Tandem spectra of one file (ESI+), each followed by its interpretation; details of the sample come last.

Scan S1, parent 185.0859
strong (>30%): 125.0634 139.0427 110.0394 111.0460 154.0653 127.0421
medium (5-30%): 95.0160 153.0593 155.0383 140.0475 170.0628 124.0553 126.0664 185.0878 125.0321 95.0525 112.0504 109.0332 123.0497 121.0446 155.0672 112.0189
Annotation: Neutral losses: CH4O to 153.0593, C2H6O to 139.0427, C2H4O2 to 125.0634. Eluted at 152 s.

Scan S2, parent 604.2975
strong (>30%): 357.1913
medium (5-30%): 217.1244 [C14H17O2+] 358.1946 405.2133 423.2251 387.2025 279.1782 [C13H27O6+] 230.1243 [C8H16N5O3+] 196.1389 [C5H18N5O3+] 567.2756 198.0969 369.1939 120.0846 164.1102 359.1989 273.1177 406.2140 264.1315 311.1841 255.1049
weak (<5%): 280.1835 585.2825 388.2090 424.2283 365.1523 227.1103 [C8H19O7+] 244.1052 212.1329
Annotation: [M+H]+ of C29H41N5O9; a weak lead is beta-casochemotide-1, CC(C)C(NC(=O)C1CCCN1C(=O)C(N)Cc1ccc(O)cc1)C(=O)NC(CCC(=O)O)C(=O)N1CCCC1C(=O)O or something close to it. This scan alone may not settle the call. (p = 0.57). Eluted at 164 s.
Ranked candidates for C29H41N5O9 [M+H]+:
beta-casochemotide-1, CC(C)C(NC(=O)C1CCCN1C(=O)C(N)Cc1ccc(O)cc1)C(=O)NC(CCC(=O)O)C(=O)N1CCCC1C(=O)O, p=0.57
not listed, p=0.43

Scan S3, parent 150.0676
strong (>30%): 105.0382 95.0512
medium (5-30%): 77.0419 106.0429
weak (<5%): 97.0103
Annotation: Tentative composition C7H8N3O+. This scan alone may not settle the call. Some main peaks are unassigned, so the spectrum may be mixed. Eluted at 168 s.

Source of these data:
Species: Homo sapiens
Instrument: maXis
Preparation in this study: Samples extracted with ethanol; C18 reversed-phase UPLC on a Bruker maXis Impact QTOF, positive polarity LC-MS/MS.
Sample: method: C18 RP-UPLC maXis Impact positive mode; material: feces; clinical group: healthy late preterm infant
